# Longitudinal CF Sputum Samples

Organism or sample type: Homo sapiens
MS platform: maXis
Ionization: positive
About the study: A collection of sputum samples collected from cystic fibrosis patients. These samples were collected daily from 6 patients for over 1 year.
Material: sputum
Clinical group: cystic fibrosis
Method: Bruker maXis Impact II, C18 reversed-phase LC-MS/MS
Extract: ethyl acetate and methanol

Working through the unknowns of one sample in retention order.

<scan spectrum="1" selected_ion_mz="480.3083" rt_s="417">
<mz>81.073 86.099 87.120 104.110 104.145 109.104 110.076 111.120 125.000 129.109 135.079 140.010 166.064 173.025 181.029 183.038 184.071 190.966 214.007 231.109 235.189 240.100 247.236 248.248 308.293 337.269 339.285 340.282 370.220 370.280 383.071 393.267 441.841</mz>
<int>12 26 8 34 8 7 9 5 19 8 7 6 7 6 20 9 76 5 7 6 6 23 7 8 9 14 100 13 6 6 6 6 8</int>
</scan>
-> Composition C23H47NO7P+; not identified further.

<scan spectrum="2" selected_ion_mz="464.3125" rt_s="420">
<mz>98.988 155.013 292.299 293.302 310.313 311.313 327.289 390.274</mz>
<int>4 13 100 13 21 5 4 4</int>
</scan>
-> Composition C23H47NO6P+; not identified further. This scan alone may not settle the call.

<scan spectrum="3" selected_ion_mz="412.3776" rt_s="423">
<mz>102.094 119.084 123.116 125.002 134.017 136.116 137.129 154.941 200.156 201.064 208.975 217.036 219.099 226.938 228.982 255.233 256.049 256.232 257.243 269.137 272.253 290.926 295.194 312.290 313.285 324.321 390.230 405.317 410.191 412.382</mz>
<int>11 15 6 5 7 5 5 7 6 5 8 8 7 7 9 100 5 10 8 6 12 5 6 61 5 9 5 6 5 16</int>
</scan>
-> Best ion formula, uncertain: C25H50NO3+. This scan alone may not settle the call.
Peak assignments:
- 123.116 C9H15+
- 255.233 C16H31O2+
- 312.290 C19H38NO2+
- 412.382 C25H50NO3+ precursor

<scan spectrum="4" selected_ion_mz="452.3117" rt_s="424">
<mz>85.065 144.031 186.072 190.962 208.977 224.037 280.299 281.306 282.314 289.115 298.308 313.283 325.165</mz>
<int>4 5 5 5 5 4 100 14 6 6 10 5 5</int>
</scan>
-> Best ion formula, uncertain: C22H47NO6P+. This scan alone may not settle the call.

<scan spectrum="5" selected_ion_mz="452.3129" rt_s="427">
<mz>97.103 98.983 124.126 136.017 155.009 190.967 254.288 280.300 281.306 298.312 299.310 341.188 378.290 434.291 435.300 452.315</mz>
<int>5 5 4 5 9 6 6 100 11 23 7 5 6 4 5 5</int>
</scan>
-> Probably LPE O-17:1, C22H46NO6P, as [M+H]+.
Peak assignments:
- 97.103 C7H13+
- 136.017 C3H7NO3P+
- 280.300 C19H38N+
- 298.312 C19H40NO+
- 452.315 C22H47NO6P+ precursor

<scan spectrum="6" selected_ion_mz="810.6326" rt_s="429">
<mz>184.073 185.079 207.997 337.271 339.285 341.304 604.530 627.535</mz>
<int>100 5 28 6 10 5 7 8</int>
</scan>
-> Best ion formula, uncertain: C47H89NO7P+.

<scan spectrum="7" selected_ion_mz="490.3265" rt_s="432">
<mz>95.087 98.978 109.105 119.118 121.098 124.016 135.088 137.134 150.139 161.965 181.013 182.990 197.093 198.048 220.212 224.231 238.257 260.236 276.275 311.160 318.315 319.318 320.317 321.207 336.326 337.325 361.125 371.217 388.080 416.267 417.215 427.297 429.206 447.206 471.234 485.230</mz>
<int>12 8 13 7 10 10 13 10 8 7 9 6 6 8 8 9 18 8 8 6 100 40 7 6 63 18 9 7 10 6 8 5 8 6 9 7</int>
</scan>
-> Composition C25H49NO6P+; not identified further. This scan alone may not settle the call.

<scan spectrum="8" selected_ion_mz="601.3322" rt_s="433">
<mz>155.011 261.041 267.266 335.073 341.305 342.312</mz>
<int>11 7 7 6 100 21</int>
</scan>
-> A weak lead: LPI 18:0, C27H53O12P, [M+H]+.
Peak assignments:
- 155.011 C3H8O5P+
- 261.041 C13H9O6+
- 341.305 C21H41O3+
